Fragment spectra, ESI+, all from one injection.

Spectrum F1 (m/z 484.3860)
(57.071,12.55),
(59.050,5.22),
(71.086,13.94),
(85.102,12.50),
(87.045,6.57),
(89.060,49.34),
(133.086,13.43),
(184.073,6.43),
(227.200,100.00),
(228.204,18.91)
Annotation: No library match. Formula: undetermined. By mass alone: 89.060 C4H9O2+, 87.045 C4H7O2+, 85.102 C6H13+, 71.086 C5H11+, 59.050 C3H7O+, 57.071 C4H9+. Possible markers: 89.060 (polyethylene glycol unit). RT 29.3 min.

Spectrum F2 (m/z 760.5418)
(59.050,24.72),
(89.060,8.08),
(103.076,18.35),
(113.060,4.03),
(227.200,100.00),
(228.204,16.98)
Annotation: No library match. Formula: undetermined. By mass alone: 103.076 C5H11O2+, 89.060 C4H9O2+, 59.050 C3H7O+. RT 29.3 min.

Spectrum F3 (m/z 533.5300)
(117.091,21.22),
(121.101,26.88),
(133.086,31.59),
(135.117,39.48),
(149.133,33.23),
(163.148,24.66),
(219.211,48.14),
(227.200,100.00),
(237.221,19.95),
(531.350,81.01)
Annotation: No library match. Formula: undetermined. By mass alone: 149.133 C11H17+, 135.117 C10H15+, 121.101 C9H13+. RT 29.3 min.

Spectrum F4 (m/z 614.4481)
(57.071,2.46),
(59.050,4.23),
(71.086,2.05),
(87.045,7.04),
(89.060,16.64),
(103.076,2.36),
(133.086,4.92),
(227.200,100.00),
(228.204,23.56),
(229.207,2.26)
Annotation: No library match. Formula: undetermined. By mass alone: 89.060 C4H9O2+, 87.045 C4H7O2+. Possible markers: 89.060 (polyethylene glycol unit). RT 29.3 min.

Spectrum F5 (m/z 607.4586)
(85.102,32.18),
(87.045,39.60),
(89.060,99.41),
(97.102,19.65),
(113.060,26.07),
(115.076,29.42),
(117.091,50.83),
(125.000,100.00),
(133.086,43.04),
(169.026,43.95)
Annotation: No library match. Formula: undetermined. By mass alone: 117.091 C6H13O2+, 115.076 C6H11O2+, 113.060 C6H9O2+, 97.102 C7H13+, 89.060 C4H9O2+, 87.045 C4H7O2+, 85.102 C6H13+. Possible markers: 89.060 (polyethylene glycol unit). RT 29.3 min.

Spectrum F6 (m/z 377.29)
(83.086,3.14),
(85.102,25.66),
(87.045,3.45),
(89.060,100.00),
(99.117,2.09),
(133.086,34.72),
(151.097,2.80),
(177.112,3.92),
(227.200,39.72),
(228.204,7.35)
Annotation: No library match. Formula: undetermined. By mass alone: 89.060 C4H9O2+, 85.102 C6H13+. Possible markers: 89.060 (polyethylene glycol unit). RT 29.3 min.

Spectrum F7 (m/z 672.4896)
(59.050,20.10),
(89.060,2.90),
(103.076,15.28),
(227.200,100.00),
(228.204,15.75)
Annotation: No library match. Formula: undetermined. By mass alone: 103.076 C5H11O2+, 59.050 C3H7O+. RT 29.3 min.

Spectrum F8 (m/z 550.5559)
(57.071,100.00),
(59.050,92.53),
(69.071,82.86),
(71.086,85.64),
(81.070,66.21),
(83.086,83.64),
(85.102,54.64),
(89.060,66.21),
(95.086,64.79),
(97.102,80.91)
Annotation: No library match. Formula: undetermined. By mass alone: 97.102 C7H13+, 95.086 C7H11+, 89.060 C4H9O2+, 85.102 C6H13+, 83.086 C6H11+, 81.070 C6H9+, 71.086 C5H11+, 69.071 C5H9+, 59.050 C3H7O+, 57.071 C4H9+. Possible markers: 89.060 (polyethylene glycol unit). RT 29.3 min.

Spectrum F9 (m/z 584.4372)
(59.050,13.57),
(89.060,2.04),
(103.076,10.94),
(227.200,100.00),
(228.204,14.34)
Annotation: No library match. Formula: undetermined. By mass alone: 103.076 C5H11O2+, 59.050 C3H7O+. RT 29.3 min.

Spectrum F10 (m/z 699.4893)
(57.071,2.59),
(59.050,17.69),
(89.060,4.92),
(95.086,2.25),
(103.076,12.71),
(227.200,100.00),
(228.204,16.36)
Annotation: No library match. Formula: undetermined. By mass alone: 103.076 C5H11O2+, 59.050 C3H7O+. RT 29.3 min.

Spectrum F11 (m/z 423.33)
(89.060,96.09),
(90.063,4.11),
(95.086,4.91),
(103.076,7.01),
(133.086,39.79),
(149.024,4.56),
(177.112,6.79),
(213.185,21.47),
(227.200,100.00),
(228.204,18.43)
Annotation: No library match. Formula: undetermined. By mass alone: 103.076 C5H11O2+, 89.060 C4H9O2+. Possible markers: 89.060 (polyethylene glycol unit). RT 29.4 min.

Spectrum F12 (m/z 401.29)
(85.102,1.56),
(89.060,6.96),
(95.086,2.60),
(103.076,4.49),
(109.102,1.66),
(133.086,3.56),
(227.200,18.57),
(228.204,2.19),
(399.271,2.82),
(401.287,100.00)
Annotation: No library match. Formula: undetermined. By mass alone: 109.102 C8H13+, 103.076 C5H11O2+, 95.086 C7H11+, 89.060 C4H9O2+, 85.102 C6H13+. Possible markers: 89.060 (polyethylene glycol unit). RT 29.4 min.

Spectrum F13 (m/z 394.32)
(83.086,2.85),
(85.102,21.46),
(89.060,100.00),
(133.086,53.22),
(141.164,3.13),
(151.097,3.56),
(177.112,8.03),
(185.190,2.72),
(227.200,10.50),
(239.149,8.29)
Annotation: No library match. Formula: undetermined. By mass alone: 89.060 C4H9O2+, 85.102 C6H13+. Possible markers: 89.060 (polyethylene glycol unit). RT 29.4 min.

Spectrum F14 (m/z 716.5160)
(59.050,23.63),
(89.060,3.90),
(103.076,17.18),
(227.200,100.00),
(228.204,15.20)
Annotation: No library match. Formula: undetermined. By mass alone: 103.076 C5H11O2+, 59.050 C3H7O+. RT 29.4 min.

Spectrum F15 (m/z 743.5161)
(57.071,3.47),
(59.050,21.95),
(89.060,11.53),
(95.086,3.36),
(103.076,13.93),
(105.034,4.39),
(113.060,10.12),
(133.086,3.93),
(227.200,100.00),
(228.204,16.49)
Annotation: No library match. Formula: undetermined. By mass alone: 113.060 C6H9O2+, 103.076 C5H11O2+, 89.060 C4H9O2+, 59.050 C3H7O+. RT 29.4 min.

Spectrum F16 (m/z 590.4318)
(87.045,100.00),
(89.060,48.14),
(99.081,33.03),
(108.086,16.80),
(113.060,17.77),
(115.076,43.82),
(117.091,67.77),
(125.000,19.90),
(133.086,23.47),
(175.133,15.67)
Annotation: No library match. Formula: undetermined. By mass alone: 117.091 C6H13O2+, 115.076 C6H11O2+, 113.060 C6H9O2+, 99.081 C6H11O+, 89.060 C4H9O2+, 87.045 C4H7O2+. Possible markers: 89.060 (polyethylene glycol unit). RT 29.4 min.

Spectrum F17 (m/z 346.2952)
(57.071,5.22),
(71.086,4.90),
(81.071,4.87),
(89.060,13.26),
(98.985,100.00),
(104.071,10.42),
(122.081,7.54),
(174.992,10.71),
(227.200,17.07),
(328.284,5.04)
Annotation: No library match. Formula: undetermined. By mass alone: 122.081 C4H12NO3+, 104.071 C4H10NO2+, 89.060 C4H9O2+, 57.071 C4H9+. RT 29.4 min.

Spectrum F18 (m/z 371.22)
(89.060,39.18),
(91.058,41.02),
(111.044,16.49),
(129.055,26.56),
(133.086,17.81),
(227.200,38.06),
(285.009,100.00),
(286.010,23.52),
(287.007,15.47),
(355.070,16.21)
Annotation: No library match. Formula: undetermined. By mass alone: 111.044 C6H7O2+, 89.060 C4H9O2+. Possible markers: 89.060 (polyethylene glycol unit). RT 29.4 min.

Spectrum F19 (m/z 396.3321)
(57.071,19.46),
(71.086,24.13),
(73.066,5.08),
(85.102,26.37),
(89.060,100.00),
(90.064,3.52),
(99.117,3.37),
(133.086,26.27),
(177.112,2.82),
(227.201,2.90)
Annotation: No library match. Formula: undetermined. By mass alone: 89.060 C4H9O2+, 85.102 C6H13+, 73.066 C4H9O+, 71.086 C5H11+, 57.071 C4H9+. Possible markers: 89.060 (polyethylene glycol unit). RT 29.4 min.

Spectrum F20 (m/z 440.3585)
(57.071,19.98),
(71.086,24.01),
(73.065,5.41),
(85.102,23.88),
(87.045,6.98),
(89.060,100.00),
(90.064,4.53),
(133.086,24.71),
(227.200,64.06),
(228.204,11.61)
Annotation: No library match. Formula: undetermined. By mass alone: 89.060 C4H9O2+, 87.045 C4H7O2+, 85.102 C6H13+, 73.065 C4H9O+, 71.086 C5H11+, 57.071 C4H9+. Possible markers: 89.060 (polyethylene glycol unit). RT 29.4 min.

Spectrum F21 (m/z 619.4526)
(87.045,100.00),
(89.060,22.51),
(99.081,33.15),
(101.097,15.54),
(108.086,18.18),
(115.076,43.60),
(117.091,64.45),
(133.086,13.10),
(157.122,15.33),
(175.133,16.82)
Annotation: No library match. Formula: undetermined. By mass alone: 117.091 C6H13O2+, 115.076 C6H11O2+, 101.097 C6H13O+, 99.081 C6H11O+, 89.060 C4H9O2+, 87.045 C4H7O2+. Possible markers: 89.060 (polyethylene glycol unit). RT 29.4 min.

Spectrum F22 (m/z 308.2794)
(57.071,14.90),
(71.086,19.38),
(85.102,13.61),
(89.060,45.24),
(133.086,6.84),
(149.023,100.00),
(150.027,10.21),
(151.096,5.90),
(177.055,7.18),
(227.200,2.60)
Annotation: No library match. Formula: undetermined. By mass alone: 89.060 C4H9O2+, 85.102 C6H13+, 71.086 C5H11+, 57.071 C4H9+. Possible markers: 89.060 (polyethylene glycol unit). RT 29.4 min.

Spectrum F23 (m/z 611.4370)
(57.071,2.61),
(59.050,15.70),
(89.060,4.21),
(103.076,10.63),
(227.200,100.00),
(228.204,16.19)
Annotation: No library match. Formula: undetermined. By mass alone: 103.076 C5H11O2+, 59.050 C3H7O+. RT 29.4 min.

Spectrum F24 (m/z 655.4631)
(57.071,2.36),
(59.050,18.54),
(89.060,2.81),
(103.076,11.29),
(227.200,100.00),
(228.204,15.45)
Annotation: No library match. Formula: undetermined. By mass alone: 103.076 C5H11O2+, 59.050 C3H7O+. RT 29.4 min.

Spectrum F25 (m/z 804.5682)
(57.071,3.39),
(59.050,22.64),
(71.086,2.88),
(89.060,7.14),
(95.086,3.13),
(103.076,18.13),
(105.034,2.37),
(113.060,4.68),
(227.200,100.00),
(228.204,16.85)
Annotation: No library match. Formula: undetermined. By mass alone: 103.076 C5H11O2+, 89.060 C4H9O2+, 59.050 C3H7O+. RT 29.4 min.

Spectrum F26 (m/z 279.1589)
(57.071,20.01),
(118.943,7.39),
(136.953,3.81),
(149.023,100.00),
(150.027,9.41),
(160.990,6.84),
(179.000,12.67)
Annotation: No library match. Formula: undetermined. By mass alone: 57.071 C4H9+. RT 29.4 min.

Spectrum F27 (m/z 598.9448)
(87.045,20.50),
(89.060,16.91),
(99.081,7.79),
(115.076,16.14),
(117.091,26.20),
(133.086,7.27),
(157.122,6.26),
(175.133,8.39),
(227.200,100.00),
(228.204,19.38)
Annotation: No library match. Formula: undetermined. By mass alone: 117.091 C6H13O2+, 115.076 C6H11O2+, 99.081 C6H11O+, 89.060 C4H9O2+, 87.045 C4H7O2+. Possible markers: 89.060 (polyethylene glycol unit). RT 29.4 min.

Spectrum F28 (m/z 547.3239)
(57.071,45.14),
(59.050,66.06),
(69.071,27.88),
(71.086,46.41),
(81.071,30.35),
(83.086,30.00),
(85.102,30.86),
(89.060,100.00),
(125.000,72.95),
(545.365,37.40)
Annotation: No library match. Formula: undetermined. By mass alone: 89.060 C4H9O2+, 85.102 C6H13+, 83.086 C6H11+, 81.071 C6H9+, 71.086 C5H11+, 69.071 C5H9+, 59.050 C3H7O+, 57.071 C4H9+. Possible markers: 89.060 (polyethylene glycol unit). RT 29.4 min.

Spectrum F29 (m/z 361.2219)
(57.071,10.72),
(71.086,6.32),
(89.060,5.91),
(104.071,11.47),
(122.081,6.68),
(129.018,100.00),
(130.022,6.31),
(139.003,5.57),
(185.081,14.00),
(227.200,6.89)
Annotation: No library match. Formula: undetermined. By mass alone: 122.081 C4H12NO3+, 104.071 C4H10NO2+, 89.060 C4H9O2+, 71.086 C5H11+, 57.071 C4H9+. RT 29.4 min.

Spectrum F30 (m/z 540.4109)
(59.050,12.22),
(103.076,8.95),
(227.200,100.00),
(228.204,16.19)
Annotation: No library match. Formula: undetermined. By mass alone: 103.076 C5H11O2+, 59.050 C3H7O+. RT 29.4 min.

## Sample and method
Organism: Theonella swinhoei
Acquired on: Q Exactive
Preparation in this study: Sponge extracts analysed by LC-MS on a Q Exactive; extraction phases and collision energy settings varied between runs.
Dataset: Theonella swinhoei (white chemotype)
